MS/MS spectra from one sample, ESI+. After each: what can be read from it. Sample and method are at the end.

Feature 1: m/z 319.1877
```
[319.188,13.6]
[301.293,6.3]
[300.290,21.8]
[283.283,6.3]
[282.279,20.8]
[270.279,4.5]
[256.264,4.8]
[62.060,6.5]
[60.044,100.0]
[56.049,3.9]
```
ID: Best ion formula, uncertain: C17H28NaO4+. Another ion of the same compound would help confirm this. Much of the strong signal is not assigned to this ion. The spectrum may be mixed. Observed at 4.2 min. Energy setting: 30.

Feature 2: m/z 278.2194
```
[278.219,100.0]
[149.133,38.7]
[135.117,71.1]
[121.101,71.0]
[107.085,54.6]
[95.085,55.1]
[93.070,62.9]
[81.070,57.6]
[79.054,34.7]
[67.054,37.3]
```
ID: Composition C18H29O2+; not identified further. The selected precursor is its M+1 isotope peak. Observed at 4.2 min. Energy setting: 30.

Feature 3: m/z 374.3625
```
[374.363,100.0] C22H48NO3+ precursor
[356.353,2.1] C22H46NO2+ (H2O lost)
[313.330,3.4]
[312.326,26.7] C20H42NO+ (C2H6O2 lost)
[102.091,1.6] C5H12NO+
[88.076,3.1] C4H10NO+
```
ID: [M+H]+ of C22H47NO3; a weak lead is 2-[hexadecyl-[2-(2-hydroxyethoxy)ethyl]amino]ethanol, CCCCCCCCCCCCCCCCN(CCO)CCOCCO or something close to it. Observed at 4.2 min. Energy setting: 30.
Possible structures for C22H47NO3 [M+H]+ (probability): 2-[hexadecyl-[2-(2-hydroxyethoxy)ethyl]amino]ethanol, CCCCCCCCCCCCCCCCN(CCO)CCOCCO: 0.61; something else: 0.39

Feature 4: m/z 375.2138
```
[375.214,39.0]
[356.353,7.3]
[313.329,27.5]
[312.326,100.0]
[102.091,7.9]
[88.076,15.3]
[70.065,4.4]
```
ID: Best ion formula, uncertain: C20H32NaO5+. This scan alone may not settle the call. The spectrum may be mixed. Observed at 4.2 min. Energy setting: 30.

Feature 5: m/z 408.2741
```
[408.276,32.8] C23H38NO5+ precursor
[362.233,6.0] C21H32NO4+ (C2H6O lost)
[284.186,6.5] C15H26NO4+
[210.149,7.3] C12H20NO2+
[170.118,100.0] C9H16NO2+
[110.096,6.9] C7H12N+
[100.076,10.3] C5H10NO+
[86.096,4.9] C5H12N+
[72.081,5.6] C4H10N+
[70.065,4.3] C4H8N+
```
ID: Best ion formula, uncertain: C23H38NO5+. Observed at 4.2 min. Energy setting: 30.

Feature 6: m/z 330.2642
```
[312.326,100.0]
[106.086,80.8]
[88.076,65.5]
[70.065,19.6]
[57.070,21.7] C4H9+
```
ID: Best ion formula, uncertain: C18H36NO4+. This scan alone may not settle the call. The spectrum may be mixed. Observed at 4.2 min. Energy setting: 30.

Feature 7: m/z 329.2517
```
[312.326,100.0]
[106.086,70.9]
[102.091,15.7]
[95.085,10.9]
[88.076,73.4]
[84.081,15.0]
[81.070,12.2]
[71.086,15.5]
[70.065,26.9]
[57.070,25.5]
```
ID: Composition C18H34NO4+; not identified further. The selected precursor is its M+1 isotope peak. Observed at 4.2 min. Energy setting: 30.

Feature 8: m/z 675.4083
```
[675.408,58.3] C36H60NaO10+ precursor
[500.380,19.2]
[499.376,100.0] C30H52NaO4+
[482.370,4.2]
[481.366,18.7] C30H50NaO3+
```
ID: Ion C36H60NaO10+, likely [M+Na]+ of C36H60O10; structure open. Observed at 4.2 min. Energy setting: 30.

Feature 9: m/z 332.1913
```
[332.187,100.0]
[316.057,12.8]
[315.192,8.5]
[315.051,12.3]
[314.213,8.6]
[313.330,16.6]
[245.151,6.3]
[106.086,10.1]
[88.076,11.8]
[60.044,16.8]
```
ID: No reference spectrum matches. Formula: undetermined. By mass alone: 106.086 C4H12NO2+, 88.076 C4H10NO+, 60.044 C2H6NO+. Observed at 4.2 min. Energy setting: 30.

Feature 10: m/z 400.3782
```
[400.379,100.0] C24H50NO3+ precursor
[382.369,2.2] C24H48NO2+ (H2O lost)
[339.346,2.9]
[338.342,23.0] C22H44NO+ (C2H6O2 lost)
[102.091,1.7] C5H12NO+
[88.076,6.2] C4H10NO+
[70.065,0.9]
```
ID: [M+H]+ of C24H49NO3; a weak lead is CCCCCCCCC=CCCCCCCCCN(CCO)CCOCCO or something close to it. Observed at 4.2 min. Energy setting: 30.
Possible structures for C24H49NO3 [M+H]+ (probability): CCCCCCCCC=CCCCCCCCCN(CCO)CCOCCO: 0.69; something else: 0.31

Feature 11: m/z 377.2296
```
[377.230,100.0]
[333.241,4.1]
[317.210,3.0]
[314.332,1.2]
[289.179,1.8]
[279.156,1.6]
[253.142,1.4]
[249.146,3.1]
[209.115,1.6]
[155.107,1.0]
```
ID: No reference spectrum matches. Formula: undetermined. Mass differences fit CO2 to 333.241, C2H4O2 to 317.210. By mass alone: 155.107 C9H15O2+. Observed at 4.3 min. Energy setting: 30.

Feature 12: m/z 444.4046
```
[444.405,100.0] C26H54NO4+ precursor
[383.372,3.7]
[382.368,26.9] C24H48NO2+ (C2H6O2 lost)
[339.346,1.4]
[338.342,9.9] C22H44NO+
[146.117,1.5] C7H16NO2+
[136.062,13.5]
[132.102,4.4] C6H14NO2+
[88.076,2.1] C4H10NO+
[70.065,1.2] C4H8N+
```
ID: Best ion formula, uncertain: C26H54NO4+. This spectrum alone may not be enough to confirm it. Observed at 4.3 min. Energy setting: 30.
Possible structures for C26H53NO4 [M+H]+ (probability): CCCCCCCCC=CCCCCCCCCN(CCOCCO)CCOCCO: 0.40; something else: 0.60

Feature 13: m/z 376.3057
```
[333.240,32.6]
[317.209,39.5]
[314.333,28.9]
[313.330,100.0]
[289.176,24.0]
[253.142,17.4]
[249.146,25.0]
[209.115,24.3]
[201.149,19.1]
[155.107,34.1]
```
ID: Best ion formula, uncertain: C20H42NO5+. Another ion of the same compound would help confirm this. Observed at 4.3 min. Energy setting: 30.

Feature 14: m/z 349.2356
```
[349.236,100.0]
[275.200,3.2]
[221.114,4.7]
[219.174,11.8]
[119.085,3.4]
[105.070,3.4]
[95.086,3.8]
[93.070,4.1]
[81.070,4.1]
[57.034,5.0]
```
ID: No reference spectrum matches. Ranked ion formulas (unconfirmed): C19H34NaO4+ (100% of fragment height). By mass alone: 119.085 C9H11+, 105.070 C8H9+, 95.086 C7H11+, 93.070 C7H9+, 81.070 C6H9+, 57.034 C3H5O+. The spectrum may be mixed. Observed at 4.3 min. Energy setting: 30.

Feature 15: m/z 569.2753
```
[569.275,100.0] C33H37N4O5+ precursor
[551.264,1.4] C33H35N4O4+ (H2O lost)
[542.286,0.9]
[541.282,3.7] C32H37N4O4+ (CO lost)
[538.258,1.3] C32H34N4O4+•
[510.261,1.7]
[509.256,6.1] C31H33N4O3+ (C2H4O2 lost)
[481.222,1.1] C29H29N4O3+ (C4H8O2 lost)
[469.258,0.8]
[409.238,0.6]
```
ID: Ion C33H37N4O5+, likely [M+H]+ of C33H36N4O5; structure open. Class: Tetrapyrroles and derivatives. Observed at 4.3 min. Energy setting: 30.
Possible structures for C33H36N4O5 [M+H]+ (probability): C=CC1C2=Cc3[nH]c(c(CCC(=O)O)c3C)C=c3[nH]c(c(C)c3CCC(=O)O)=Cc3[nH]c(c(=CO)c3C)=CC(=C1C)N2: 0.36; C=Cc1c2[nH]c(c1C)C=c1[nH]c(c(CCC(=O)O)c1C)=Cc1[nH]c(c(C)c1CCC(=O)O)C=c1[nH]c(c(C)c1CO)=C2: 0.09; something else: 0.55

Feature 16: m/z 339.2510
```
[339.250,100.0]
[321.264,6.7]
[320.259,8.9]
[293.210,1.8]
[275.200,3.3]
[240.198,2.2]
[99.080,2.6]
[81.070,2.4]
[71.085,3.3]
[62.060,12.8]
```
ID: Composition C18H36NaO4+; not identified further. This scan alone may not settle the call. Observed at 4.3 min. Energy setting: 30.

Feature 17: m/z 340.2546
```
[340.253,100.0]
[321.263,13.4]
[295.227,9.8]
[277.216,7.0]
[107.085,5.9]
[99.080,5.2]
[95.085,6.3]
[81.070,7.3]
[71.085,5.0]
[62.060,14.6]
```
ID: Ion C18H36NaO4+, likely [M+Na]+ of C18H36O4; structure open. The selected precursor is its M+1 isotope peak. Observed at 4.3 min. Energy setting: 30.

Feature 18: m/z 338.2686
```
[338.273,23.0]
[320.259,100.0] C20H34NO2+ (H2O lost)
[278.183,12.2]
[277.179,17.6]
[240.196,28.3] C14H26NO2+ (C6H10O lost)
[222.186,17.7] C14H24NO+
[137.060,16.4] C8H9O2+
[99.080,14.3] C6H11O+
[71.086,17.8] C5H11+
[62.060,78.2] C2H8NO+
```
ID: Probably NAE 18:3;O, C20H35NO3, as [M+H]+. Observed at 4.3 min. Energy setting: 30.

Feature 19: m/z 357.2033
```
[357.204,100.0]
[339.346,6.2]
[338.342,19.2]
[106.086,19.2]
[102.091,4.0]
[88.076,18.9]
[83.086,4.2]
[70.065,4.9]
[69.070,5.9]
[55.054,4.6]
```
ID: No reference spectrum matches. Formula: undetermined. By mass alone: 106.086 C4H12NO2+, 102.091 C5H12NO+, 88.076 C4H10NO+, 83.086 C6H11+, 70.065 C4H8N+, 69.070 C5H9+, 55.054 C4H7+. Often a marker: 70.065 (proline immonium); isomers are possible. The spectrum may be mixed. Observed at 4.3 min. Energy setting: 30.

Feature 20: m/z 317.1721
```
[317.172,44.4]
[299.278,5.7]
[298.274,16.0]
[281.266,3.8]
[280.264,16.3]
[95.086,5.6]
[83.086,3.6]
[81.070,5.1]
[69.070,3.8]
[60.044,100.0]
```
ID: Composition C17H26NaO4+; not identified further. Another ion of the same compound would help confirm this. The spectrum may be mixed. Observed at 4.3 min. Energy setting: 30.

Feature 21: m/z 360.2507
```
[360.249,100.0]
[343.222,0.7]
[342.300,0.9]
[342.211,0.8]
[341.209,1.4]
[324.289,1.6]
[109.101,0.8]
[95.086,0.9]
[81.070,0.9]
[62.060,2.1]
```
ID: Composition C20H35NNaO3+; not identified further. Another ion of the same compound would help confirm this. Observed at 4.3 min. Energy setting: 30.

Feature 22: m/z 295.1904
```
[277.216,100.0]
[135.117,18.8] C10H15+
[121.101,24.1] C9H13+
[107.086,23.4] C8H11+
[95.085,33.0] C7H11+
[93.070,30.6] C7H9+
[83.085,21.1] C6H11+
[81.070,42.9] C6H9+
[69.070,20.3] C5H9+
[67.054,31.5] C5H7+
```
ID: Composition C17H27O4+; not identified further. Another ion of the same compound would help confirm this. The spectrum may be mixed. Observed at 4.3 min. Energy setting: 30.

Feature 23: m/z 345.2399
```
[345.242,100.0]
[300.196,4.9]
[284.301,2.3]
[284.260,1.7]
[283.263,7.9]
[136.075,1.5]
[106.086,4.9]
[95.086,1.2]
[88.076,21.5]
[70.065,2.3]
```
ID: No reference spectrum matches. Formula: undetermined. By mass alone: 136.075 C8H10NO+, 106.086 C4H12NO2+, 95.086 C7H11+, 88.076 C4H10NO+, 70.065 C4H8N+. Observed at 4.3 min. Energy setting: 30.

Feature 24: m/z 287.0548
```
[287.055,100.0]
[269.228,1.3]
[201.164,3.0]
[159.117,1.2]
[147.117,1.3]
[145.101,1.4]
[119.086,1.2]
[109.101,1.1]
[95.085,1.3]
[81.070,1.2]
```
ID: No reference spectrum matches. Formula: undetermined. By mass alone: 119.086 C9H11+, 81.070 C6H9+. The spectrum may be mixed. Observed at 4.3 min. Energy setting: 30.

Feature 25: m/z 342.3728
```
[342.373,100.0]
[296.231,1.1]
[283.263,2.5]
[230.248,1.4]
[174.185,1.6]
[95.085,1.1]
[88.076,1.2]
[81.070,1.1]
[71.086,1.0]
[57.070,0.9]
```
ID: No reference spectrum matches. Formula: undetermined. By mass alone: 174.185 C10H24NO+, 95.085 C7H11+, 88.076 C4H10NO+, 81.070 C6H9+, 71.086 C5H11+, 57.070 C4H9+. Observed at 4.3 min. Energy setting: 30.

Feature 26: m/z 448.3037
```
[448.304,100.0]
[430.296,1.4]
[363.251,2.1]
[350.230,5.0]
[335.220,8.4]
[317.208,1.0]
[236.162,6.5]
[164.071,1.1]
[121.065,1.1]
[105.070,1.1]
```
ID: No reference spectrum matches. Formula: undetermined. By mass alone: 121.065 C8H9O+, 105.070 C8H9+. Observed at 4.4 min. Energy setting: 30.

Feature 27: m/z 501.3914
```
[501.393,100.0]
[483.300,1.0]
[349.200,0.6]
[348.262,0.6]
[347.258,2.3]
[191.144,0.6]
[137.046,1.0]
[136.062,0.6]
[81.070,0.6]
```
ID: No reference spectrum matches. Formula: undetermined. By mass alone: 137.046 C5H5N4O+, 136.062 C5H6N5+, 81.070 C6H9+. Often a marker: 136.062 (protonated adenine); isomers are possible. Observed at 4.4 min. Energy setting: 30.

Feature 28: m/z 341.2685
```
[298.274,41.7]
[277.216,100.0] C18H29O2+ (C2H8O2 lost)
[121.101,40.5] C9H13+
[109.101,47.4] C8H13+
[107.086,47.9] C8H11+
[95.086,45.6] C7H11+
[88.076,83.7]
[81.070,48.4] C6H9+
[62.060,41.8]
[60.044,97.3]
```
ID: Ion C20H37O4+, likely [M+H]+ of C20H36O4; structure open. Observed at 4.4 min. Energy setting: 30.

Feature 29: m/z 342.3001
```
[342.300,60.6] C20H40NO3+ precursor
[298.274,33.7] C18H36NO2+ (C2H4O lost)
[283.263,14.5] C18H35O2+ (C2H5NO lost)
[280.264,35.4] C18H34NO+ (C2H6O2 lost)
[109.101,15.9] C8H13+
[95.086,20.0] C7H11+
[88.076,80.3] C4H10NO+
[81.070,19.0] C6H9+
[62.060,20.1] C2H8NO+
[60.044,100.0] C2H6NO+
```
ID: Best ion formula, uncertain: C20H40NO3+. The spectrum may be mixed. Observed at 4.4 min. Energy setting: 30.

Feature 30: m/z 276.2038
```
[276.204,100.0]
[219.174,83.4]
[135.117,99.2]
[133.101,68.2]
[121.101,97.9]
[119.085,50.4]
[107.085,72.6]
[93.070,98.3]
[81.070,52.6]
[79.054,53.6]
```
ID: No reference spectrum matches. Formula: undetermined. By mass alone: 135.117 C10H15+, 121.101 C9H13+, 107.085 C8H11+, 93.070 C7H9+, 81.070 C6H9+, 79.054 C6H7+. Observed at 4.4 min. Energy setting: 30.

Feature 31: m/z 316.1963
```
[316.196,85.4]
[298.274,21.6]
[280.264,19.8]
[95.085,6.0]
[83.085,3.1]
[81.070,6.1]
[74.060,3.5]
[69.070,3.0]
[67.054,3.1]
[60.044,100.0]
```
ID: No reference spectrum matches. Formula: undetermined. By mass alone: 95.085 C7H11+, 81.070 C6H9+, 60.044 C2H6NO+. The spectrum may be mixed. Observed at 4.4 min. Energy setting: 30.

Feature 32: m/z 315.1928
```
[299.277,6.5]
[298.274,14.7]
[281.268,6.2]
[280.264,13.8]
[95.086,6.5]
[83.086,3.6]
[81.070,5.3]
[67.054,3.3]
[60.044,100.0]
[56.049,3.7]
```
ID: Best ion formula, uncertain: C18H28NaO3+. Another ion of the same compound would help confirm this. Much of the strong signal is not assigned to this ion. Observed at 4.4 min. Energy setting: 30.

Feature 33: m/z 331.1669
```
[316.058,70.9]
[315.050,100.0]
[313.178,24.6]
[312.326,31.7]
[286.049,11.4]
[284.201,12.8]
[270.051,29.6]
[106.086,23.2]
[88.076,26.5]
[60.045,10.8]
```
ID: Composition C18H28KO3+; not identified further. Another ion of the same compound would help confirm this. Observed at 4.4 min. Energy setting: 30.

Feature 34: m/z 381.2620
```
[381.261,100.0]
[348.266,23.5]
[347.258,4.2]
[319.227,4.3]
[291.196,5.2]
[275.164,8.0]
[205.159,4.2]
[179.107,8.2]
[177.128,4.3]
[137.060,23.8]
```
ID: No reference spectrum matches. Formula: undetermined. By mass alone: 137.060 C8H9O2+. Observed at 4.4 min. Energy setting: 30.

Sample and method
Organism: Medicago sativa (alfalfa silage)
Mass spectrometer: Thermo Orbitrap Exploris 120
Material: alfalfa silage
Treatment: no inoculation (water spray control)
Method: positive mode
This injection: sample source: CK Silage; factor: No inoculation; chromatography: Reversed phase; Phenomenex Kinetex HILIC (50 x 2.1 mm, 2.6 μm)
Dataset: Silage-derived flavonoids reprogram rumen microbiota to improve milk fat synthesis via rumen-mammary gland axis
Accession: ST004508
